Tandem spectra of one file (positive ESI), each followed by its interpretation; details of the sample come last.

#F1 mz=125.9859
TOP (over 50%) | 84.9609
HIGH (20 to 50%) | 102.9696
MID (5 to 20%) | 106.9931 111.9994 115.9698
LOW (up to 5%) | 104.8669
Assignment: Probably not a sample metabolite as such: calcium adduct ion, CaC3H4NO2+. Confidence 0.85. Eluted at 2.6 min.

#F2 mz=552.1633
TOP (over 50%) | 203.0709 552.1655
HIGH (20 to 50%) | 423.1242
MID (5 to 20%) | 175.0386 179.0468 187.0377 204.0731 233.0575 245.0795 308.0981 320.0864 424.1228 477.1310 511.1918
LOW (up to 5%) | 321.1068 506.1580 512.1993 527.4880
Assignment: Ion C24H30N3O10S+, likely [M+H]+ of C24H29N3O10S; structure open. Confidence 0.87. Eluted at 2.6 min.
Fragment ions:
552.1655 C24H30N3O10S+ precursor
506.1580 C23H28N3O8S+ (CH2O2 lost)
477.1310 C22H25N2O8S+ (C2H5NO2 lost)
320.0864 C14H14N3O6+
308.0981 C11H18NO9+
203.0709 C12H11O3+
179.0468 C5H11N2O3S+
175.0386 C10H7O3+
Candidates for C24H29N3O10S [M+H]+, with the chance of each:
CC1(C)Oc2ccc3ccc(=O)oc3c2C(SCC(NC(=O)CCC(N)C(=O)O)C(=O)NCC(=O)O)C1O (in silico) 0.16
other 0.84

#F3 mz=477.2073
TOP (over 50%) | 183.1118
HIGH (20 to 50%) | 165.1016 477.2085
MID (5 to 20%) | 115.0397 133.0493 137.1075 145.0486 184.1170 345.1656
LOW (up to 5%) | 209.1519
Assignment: Losses from the precursor: C5H8O4 to 345.1656. Small ions: 137.1075 C8H13N2+. Eluted at 2.6 min.

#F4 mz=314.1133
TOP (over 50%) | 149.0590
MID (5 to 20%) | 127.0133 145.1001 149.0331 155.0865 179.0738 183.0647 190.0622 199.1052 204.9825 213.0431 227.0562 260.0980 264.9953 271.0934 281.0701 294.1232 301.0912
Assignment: Tentative composition C16H16N3O4+. Confidence 0.54. Eluted at 2.6 min.
Fragment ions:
183.0647 C9H11O4+
155.0865 C12H11+
149.0590 C9H9O2+
149.0331 C7H5N2O2+
145.1001 C11H13+
127.0133 C4H3N2O3+
Candidates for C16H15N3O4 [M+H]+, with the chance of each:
4-ethoxy-N-[(E)-(2-nitrophenyl)methylideneamino]benzamide, CCOc1ccc(C(=O)NN=Cc2ccccc2[N+](=O)[O-])cc1 0.11
other 0.89

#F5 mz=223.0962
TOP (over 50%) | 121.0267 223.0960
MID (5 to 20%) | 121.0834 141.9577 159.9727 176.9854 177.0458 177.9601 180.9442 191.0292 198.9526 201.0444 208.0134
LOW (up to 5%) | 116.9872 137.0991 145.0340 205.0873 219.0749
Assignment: Tentative composition C12H15O4+. Confidence 0.81. Eluted at 2.6 min.
Fragment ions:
223.0960 C12H15O4+ precursor
121.0267 C7H5O2+

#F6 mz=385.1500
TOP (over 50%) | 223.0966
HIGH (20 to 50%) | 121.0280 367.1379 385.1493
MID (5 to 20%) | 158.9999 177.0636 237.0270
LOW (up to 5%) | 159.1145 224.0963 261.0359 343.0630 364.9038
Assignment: Tentative composition C18H25O9+. A better scan would help confirm this. Confidence 0.81. Eluted at 2.6 min.
Fragment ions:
385.1493 C18H25O9+ precursor
367.1379 C18H23O8+ (H2O lost)
223.0966 C12H15O4+
121.0280 C7H5O2+

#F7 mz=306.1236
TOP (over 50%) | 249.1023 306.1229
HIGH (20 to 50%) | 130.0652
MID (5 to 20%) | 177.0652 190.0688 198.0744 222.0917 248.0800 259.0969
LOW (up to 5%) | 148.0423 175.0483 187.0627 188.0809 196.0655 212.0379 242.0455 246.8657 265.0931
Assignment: Ion C18H16N3O2+, likely [M+H]+ of C18H15N3O2; structure open. A better scan would help confirm this. Confidence 0.81. Eluted at 2.6 min.
Fragment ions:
306.1229 C18H16N3O2+ precursor
249.1023 C16H13N2O+ (C2H3NO lost)
248.0800 C15H10N3O+ (C3H6O lost)
222.0917 C15H12NO+ (C3H4N2O lost)
188.0809 C10H10N3O+
177.0652 C9H9N2O2+
175.0483 C9H7N2O2+
130.0652 C9H8N+

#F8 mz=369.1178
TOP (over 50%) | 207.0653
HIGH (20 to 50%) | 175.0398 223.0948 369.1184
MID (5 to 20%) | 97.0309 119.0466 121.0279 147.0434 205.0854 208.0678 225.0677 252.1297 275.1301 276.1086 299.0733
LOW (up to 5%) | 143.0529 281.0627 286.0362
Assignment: Ion C17H21O9+, likely [M+H]+ of C17H20O9; structure open. Confidence 0.84. Eluted at 2.6 min.
Fragment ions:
369.1184 C17H21O9+ precursor
299.0733 C13H15O8+ (C4H6O lost)
281.0627 C13H13O7+ (C4H8O2 lost)
223.0948 C12H15O4+
207.0653 C11H11O4+
205.0854 C12H13O3+
175.0398 C10H7O3+
147.0434 C9H7O2+
121.0279 C7H5O2+

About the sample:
Sample origin: Citrus sinensis
MS platform: maXis 4G
Preparation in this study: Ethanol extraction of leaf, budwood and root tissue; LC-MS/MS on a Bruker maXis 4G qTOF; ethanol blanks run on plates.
Sample: genotype: rootstock Swingle; material: Roots; health: Survivor; strain: Hamlin scion; disease rating: 1; extract: ethanol; setting: orchard grove
Dataset: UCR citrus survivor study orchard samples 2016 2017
